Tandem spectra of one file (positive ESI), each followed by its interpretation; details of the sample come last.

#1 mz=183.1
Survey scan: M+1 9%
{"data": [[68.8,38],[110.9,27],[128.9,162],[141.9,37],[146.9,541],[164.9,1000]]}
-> Best ion formula, uncertain: C6H15O6+. The call may need more than this one scan. RT = 36.0 min Energy setting: 35.

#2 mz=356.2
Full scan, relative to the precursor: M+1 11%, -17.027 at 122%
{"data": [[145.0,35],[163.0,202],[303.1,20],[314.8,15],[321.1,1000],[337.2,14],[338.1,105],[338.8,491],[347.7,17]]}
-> Best ion formula, uncertain: C13H26NO10+. The call may need more than this one scan. RT = 35.1 min Energy setting: 35.

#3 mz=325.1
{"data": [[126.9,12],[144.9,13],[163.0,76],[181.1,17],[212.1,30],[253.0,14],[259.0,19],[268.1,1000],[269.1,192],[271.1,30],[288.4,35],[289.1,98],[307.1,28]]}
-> Best ion formula, uncertain: C12H21O10+. The call may need more than this one scan. RT = 34.6 min Energy setting: 35.

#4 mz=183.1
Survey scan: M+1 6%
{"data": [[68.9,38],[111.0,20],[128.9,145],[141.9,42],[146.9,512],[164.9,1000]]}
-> Best ion formula, uncertain: C6H15O6+. The call may need more than this one scan. RT = 35.9 min Energy setting: 35.

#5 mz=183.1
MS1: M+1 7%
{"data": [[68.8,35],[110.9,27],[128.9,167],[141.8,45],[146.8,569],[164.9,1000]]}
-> Best ion formula, uncertain: C6H15O6+. The call may need more than this one scan. RT = 34.8 min Energy setting: 35.

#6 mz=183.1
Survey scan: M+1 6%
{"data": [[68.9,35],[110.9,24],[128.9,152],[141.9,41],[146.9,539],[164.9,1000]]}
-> Best ion formula, uncertain: C6H15O6+. The call may need more than this one scan. RT = 36.5 min Energy setting: 35.

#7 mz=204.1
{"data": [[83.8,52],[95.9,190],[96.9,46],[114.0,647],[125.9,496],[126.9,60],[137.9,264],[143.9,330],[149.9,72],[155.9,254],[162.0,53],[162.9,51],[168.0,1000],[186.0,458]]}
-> Best ion formula, uncertain: C8H14NO5+. The call may need more than this one scan. RT = 34.1 min Energy setting: 35.

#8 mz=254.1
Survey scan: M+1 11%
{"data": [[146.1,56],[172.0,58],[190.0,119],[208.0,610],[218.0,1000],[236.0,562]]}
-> Best ion formula, uncertain: C12H16NO5+. The call may need more than this one scan. RT = 34.5 min Energy setting: 35.

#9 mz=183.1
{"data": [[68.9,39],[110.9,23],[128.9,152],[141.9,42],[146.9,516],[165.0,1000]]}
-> Best ion formula, uncertain: C6H15O6+. The call may need more than this one scan. RT = 34.4 min Energy setting: 35.

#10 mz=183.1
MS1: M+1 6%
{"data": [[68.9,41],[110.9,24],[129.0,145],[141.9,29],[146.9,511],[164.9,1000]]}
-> Best ion formula, uncertain: C6H15O6+. The call may need more than this one scan. RT = 36.5 min Energy setting: 35.

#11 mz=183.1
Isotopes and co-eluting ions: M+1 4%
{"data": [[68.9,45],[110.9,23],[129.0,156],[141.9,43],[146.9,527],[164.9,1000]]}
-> Best ion formula, uncertain: C6H15O6+. The call may need more than this one scan. RT = 34.2 min Energy setting: 35.

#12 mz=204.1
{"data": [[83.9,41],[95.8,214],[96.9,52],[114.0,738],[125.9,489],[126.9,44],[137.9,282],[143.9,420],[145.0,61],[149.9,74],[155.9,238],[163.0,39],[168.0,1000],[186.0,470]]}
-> Best ion formula, uncertain: C8H14NO5+. The call may need more than this one scan. RT = 35.8 min Energy setting: 35.

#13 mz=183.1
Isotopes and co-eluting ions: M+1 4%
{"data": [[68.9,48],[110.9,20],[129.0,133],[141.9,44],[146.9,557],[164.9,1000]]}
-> Best ion formula, uncertain: C6H15O6+. The call may need more than this one scan. RT = 34.8 min Energy setting: 35.

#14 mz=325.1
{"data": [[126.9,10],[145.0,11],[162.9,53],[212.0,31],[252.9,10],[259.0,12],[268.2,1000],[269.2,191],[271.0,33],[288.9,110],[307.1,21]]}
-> Best ion formula, uncertain: C12H21O10+. The call may need more than this one scan. RT = 34.1 min Energy setting: 35.

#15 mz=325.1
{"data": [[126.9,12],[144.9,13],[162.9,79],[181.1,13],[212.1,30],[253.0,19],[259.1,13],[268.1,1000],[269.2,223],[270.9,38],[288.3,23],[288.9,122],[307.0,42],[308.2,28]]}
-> Best ion formula, uncertain: C12H21O10+. The call may need more than this one scan. RT = 35.2 min Energy setting: 35.

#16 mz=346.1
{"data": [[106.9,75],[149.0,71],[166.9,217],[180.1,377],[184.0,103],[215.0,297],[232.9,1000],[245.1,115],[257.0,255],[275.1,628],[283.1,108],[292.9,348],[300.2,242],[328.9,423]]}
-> Best ion formula, uncertain: C15H24NO8+. The call may need more than this one scan. RT = 34.8 min Energy setting: 35.

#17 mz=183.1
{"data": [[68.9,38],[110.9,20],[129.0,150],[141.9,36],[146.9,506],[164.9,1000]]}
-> Best ion formula, uncertain: C6H15O6+. The call may need more than this one scan. RT = 35.3 min Energy setting: 35.

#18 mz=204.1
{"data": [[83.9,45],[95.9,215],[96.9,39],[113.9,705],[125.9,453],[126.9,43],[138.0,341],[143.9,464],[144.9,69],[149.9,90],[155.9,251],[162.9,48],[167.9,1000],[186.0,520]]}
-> Best ion formula, uncertain: C8H14NO5+. The call may need more than this one scan. RT = 35.2 min Energy setting: 35.

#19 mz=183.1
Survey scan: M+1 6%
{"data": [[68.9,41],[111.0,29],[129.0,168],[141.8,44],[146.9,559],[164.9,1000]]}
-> Best ion formula, uncertain: C6H15O6+. The call may need more than this one scan. RT = 35.4 min Energy setting: 35.

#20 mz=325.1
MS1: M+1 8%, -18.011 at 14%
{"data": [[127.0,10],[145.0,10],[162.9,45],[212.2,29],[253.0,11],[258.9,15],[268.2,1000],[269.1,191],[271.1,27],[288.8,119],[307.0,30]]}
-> Best ion formula, uncertain: C12H21O10+. The call may need more than this one scan. RT = 35.7 min Energy setting: 35.

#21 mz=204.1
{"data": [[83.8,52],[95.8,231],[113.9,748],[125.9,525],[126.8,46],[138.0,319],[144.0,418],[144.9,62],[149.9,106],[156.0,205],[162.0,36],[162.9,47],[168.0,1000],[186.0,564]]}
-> Best ion formula, uncertain: C8H14NO5+. The call may need more than this one scan. RT = 34.1 min Energy setting: 35.

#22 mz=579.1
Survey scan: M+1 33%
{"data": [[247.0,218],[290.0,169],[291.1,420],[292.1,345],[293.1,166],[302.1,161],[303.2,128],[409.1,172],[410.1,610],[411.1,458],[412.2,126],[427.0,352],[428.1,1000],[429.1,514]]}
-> Best ion formula, uncertain: C30H27O12+. The call may need more than this one scan. RT = 34.5 min Energy setting: 35.
Structure candidates for C30H26O12 [M+H]+, most likely first: COc1cc(O)c(C(=O)O)c(-c2c(C)cc(O)c(O)c2-c2c(O)c(O)cc(C)c2-c2cc(OC)cc(O)c2C(=O)O)c1 8% | COc1cc(C=CC(=O)O)cc(C(=Cc2cc(OC)c(O)c(-c3cc(C=CC(=O)O)cc(OC)c3O)c2)C(=O)O)c1O 7% | none of these 85%

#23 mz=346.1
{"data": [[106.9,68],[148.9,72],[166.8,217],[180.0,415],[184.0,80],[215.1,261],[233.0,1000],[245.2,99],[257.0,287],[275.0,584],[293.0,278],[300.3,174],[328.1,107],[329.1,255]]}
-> Best ion formula, uncertain: C15H24NO8+. The call may need more than this one scan. RT = 34.7 min Energy setting: 35.

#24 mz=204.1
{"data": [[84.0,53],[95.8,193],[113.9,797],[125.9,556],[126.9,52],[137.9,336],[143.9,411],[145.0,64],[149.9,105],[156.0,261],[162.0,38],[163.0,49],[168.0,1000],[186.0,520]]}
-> Best ion formula, uncertain: C8H14NO5+. The call may need more than this one scan. RT = 34.5 min Energy setting: 35.

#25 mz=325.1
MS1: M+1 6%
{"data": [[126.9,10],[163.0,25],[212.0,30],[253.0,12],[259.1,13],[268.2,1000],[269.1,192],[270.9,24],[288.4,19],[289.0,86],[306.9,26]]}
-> Best ion formula, uncertain: C12H21O10+. The call may need more than this one scan. RT = 36.3 min Energy setting: 35.

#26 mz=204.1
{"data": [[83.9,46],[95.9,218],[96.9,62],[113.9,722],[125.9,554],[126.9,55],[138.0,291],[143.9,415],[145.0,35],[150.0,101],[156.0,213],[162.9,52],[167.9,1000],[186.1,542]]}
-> Best ion formula, uncertain: C8H14NO5+. The call may need more than this one scan. RT = 35.8 min Energy setting: 35.

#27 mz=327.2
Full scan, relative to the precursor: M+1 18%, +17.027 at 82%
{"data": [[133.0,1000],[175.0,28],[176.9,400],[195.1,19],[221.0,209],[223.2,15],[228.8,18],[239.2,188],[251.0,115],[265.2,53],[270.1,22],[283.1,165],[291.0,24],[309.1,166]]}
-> Best ion formula, uncertain: C18H31O3S+. The call may need more than this one scan. RT = 36.1 min Energy setting: 35.

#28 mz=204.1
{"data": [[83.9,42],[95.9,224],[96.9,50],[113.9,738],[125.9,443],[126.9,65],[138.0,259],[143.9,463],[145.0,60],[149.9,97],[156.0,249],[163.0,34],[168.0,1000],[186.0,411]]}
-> Best ion formula, uncertain: C8H14NO5+. The call may need more than this one scan. RT = 35.3 min Energy setting: 35.

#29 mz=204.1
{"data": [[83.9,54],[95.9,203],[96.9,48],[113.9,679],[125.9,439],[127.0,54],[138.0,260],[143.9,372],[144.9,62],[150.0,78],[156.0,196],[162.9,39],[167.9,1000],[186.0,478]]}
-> Best ion formula, uncertain: C8H14NO5+. The call may need more than this one scan. RT = 34.6 min Energy setting: 35.

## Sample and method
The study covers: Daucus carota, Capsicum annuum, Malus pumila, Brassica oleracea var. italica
Acquired on: LTQ-FT (Thermo Fisher Scientific)
This injection: organism: Malus pumila; isolate: KDRI2022_SE62_KP001; tissue: fruit
Title: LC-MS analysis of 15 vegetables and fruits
